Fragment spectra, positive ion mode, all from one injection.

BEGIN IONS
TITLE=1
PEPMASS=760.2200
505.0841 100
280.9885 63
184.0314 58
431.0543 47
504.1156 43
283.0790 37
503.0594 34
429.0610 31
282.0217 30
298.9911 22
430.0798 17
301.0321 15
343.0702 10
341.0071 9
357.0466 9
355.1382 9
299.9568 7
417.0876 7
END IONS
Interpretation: Likely siloxane background ion. This scan alone may not settle the call. Elutes at 22.8 min.

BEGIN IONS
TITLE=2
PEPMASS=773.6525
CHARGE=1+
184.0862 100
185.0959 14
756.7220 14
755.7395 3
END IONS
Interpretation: Likely formula C44H89N2O6P ([M+H]+, ion C44H90N2O6P+). This scan alone may not settle the call. Elutes at 22.9 min.
Annotated peaks: m/z 185.0959 C13H13O+

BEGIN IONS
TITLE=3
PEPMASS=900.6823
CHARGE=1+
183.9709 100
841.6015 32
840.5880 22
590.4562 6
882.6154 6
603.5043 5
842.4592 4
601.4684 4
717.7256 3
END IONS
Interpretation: Tentative composition C54H95NO7P+. This scan alone may not settle the call. Much of the strong signal is not assigned to this ion. Elutes at 22.9 min.

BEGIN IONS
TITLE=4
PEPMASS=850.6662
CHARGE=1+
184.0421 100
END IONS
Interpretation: Tentative composition C50H93NO7P+. This scan alone may not settle the call. Elutes at 23.0 min.

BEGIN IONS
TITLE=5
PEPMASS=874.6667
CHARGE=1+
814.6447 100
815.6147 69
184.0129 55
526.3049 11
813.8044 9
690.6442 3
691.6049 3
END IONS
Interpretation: Tentative composition C52H93NO7P+. This scan alone may not settle the call. Elutes at 23.0 min.
Annotated peaks: m/z 526.3049 C28H47O7P+•; m/z 814.6447 C50H89NO5P+ (C2H4O2 lost); m/z 815.6147 C49H86NO6P+•

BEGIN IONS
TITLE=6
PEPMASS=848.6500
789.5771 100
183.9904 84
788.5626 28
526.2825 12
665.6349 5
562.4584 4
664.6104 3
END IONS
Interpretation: Tentative composition C50H91NO7P+. This scan alone may not settle the call. Elutes at 23.0 min.

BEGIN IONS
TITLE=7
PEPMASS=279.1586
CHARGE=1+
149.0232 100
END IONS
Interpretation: Likely formula C16H22O4 ([M+H]+, ion C16H23O4+). Class: Benzene and substituted derivatives. Elutes at 23.0 min.
Annotated peaks: m/z 149.0232 C8H5O3+
Structure candidates for C16H22O4 [M+H]+, most likely first: 29% Diisobutyl phthalate, CC(C)COC(=O)c1ccccc1C(=O)OCC(C)C; 8% Dibutyl phthalate, CCCCOC(=O)c1ccccc1C(=O)OCCCC; 7% Octyl hydrogen phthalate, CCCCCCCCOC(=O)c1ccccc1C(=O)O; 56% none of these

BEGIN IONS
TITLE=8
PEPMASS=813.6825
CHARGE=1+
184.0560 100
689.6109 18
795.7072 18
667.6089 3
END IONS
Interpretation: Tentative composition C47H94N2O6P+. This scan alone may not settle the call. Much of the strong signal is not assigned to this ion. Elutes at 23.0 min.

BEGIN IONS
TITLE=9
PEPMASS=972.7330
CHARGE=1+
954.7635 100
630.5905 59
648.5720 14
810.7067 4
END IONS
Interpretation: Tentative composition C54H102NO13+. This scan alone may not settle the call. Much of the strong signal is not assigned to this ion. Elutes at 23.0 min.

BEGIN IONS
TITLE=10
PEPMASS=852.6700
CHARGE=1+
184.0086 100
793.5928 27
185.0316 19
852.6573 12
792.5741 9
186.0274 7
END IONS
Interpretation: Tentative composition C50H93NO7P+. What was isolated is the M+2 isotope of that ion. Elutes at 23.0 min.

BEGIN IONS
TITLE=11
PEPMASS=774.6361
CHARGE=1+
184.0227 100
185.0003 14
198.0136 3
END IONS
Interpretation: Tentative composition C44H89NO7P+. Elutes at 23.0 min.

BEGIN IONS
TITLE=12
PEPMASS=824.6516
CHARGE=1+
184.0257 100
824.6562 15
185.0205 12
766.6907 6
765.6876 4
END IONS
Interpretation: Tentative composition C48H91NO7P+. This scan alone may not settle the call. Elutes at 23.1 min.

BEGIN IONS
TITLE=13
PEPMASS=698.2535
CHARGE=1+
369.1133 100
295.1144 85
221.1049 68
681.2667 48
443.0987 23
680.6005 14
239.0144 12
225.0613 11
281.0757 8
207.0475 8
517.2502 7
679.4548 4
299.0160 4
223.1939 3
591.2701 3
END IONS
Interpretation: Likely siloxane background ion. This scan alone may not settle the call. Elutes at 23.2 min.

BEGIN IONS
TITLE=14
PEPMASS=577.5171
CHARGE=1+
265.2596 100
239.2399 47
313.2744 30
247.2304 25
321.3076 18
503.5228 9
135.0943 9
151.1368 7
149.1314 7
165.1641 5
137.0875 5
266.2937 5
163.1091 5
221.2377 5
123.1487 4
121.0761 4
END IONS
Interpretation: Tentative composition C37H69O4+. Elutes at 23.3 min.

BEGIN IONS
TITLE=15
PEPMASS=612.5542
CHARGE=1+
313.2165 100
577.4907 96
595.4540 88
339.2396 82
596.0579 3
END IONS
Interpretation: Ion formula C37H74NO5+; adduct and structure open. This scan alone may not settle the call. Much of the strong signal is not assigned to this ion. Elutes at 23.3 min.

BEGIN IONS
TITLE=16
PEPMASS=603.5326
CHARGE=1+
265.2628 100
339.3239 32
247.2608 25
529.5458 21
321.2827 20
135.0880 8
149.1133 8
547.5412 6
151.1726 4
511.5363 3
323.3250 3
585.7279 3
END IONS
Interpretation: Ion formula C39H71O4+; adduct and structure open. This scan alone may not settle the call. Much of the strong signal is not assigned to this ion. Elutes at 23.4 min.

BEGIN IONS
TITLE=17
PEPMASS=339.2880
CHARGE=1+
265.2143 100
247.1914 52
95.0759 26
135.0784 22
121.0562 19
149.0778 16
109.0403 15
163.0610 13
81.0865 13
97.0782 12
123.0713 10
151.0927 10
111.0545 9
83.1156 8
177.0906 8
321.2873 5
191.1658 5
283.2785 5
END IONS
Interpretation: Ion formula C21H39O3+; adduct and structure open. This scan alone may not settle the call. Much of the strong signal is not assigned to this ion. Elutes at 23.4 min.

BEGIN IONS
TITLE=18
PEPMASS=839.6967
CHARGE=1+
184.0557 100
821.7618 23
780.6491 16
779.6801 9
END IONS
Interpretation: Tentative composition C49H96N2O6P+. This scan alone may not settle the call. Much of the strong signal is not assigned to this ion. Elutes at 23.4 min.

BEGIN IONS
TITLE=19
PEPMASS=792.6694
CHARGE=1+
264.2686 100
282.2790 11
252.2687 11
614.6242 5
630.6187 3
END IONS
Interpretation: Probably HexCer 42:2;O2, C48H91NO8, as [M+H-H2O]+. Elutes at 23.5 min.
Annotated peaks: m/z 252.2687 C17H34N+; m/z 264.2686 C18H34N+; m/z 282.2790 C18H36NO+; m/z 614.6242 C42H80NO+

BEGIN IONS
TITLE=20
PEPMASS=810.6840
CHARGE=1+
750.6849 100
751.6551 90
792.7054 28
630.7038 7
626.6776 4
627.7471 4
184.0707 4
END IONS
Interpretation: Tentative composition C48H92NO8+. This scan alone may not settle the call. Much of the strong signal is not assigned to this ion. Elutes at 23.5 min.

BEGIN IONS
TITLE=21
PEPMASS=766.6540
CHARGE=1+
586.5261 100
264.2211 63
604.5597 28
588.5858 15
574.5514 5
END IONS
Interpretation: Ion formula C46H88NO7+; adduct and structure open. This scan alone may not settle the call. Elutes at 23.6 min.

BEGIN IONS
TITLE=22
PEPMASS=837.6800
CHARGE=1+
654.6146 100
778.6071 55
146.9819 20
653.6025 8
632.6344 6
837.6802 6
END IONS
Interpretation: Probably SM 42:1;O2, C47H95N2O6P, as [M+Na]+. Elutes at 23.6 min.
Annotated peaks: m/z 146.9819 C2H5NaO4P+; m/z 632.6344 C42H82NO2+; m/z 654.6146 C42H81NNaO2+; m/z 778.6071 C44H86NNaO6P+ (C3H9N lost); m/z 837.6802 C47H95N2NaO6P+ precursor

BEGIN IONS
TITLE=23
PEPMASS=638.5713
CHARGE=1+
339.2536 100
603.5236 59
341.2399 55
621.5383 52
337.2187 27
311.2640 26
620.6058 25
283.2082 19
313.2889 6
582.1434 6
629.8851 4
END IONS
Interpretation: Likely formula C39H72O5 ([M+NH4]+, ion C39H76NO5+). Elutes at 23.7 min.

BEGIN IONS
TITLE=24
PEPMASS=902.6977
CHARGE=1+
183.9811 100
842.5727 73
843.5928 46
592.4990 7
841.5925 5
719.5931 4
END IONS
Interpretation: Tentative composition C54H97NO7P+. This scan alone may not settle the call. Elutes at 23.7 min.

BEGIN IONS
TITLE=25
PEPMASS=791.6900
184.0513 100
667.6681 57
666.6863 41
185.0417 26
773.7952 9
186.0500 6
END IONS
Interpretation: Tentatively the lipid PE-Cer 43:0;O2 (C45H93N2O6P, [M+H]+). What was isolated is the M+2 isotope of that ion. Elutes at 23.7 min.

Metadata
MS platform: LTQ Velos ETD
Preparation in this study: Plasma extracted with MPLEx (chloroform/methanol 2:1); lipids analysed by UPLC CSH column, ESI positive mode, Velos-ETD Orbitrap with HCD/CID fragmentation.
This injection: run type: pooled QC; method: LC-MS/MS lipidomics, positive mode
Study: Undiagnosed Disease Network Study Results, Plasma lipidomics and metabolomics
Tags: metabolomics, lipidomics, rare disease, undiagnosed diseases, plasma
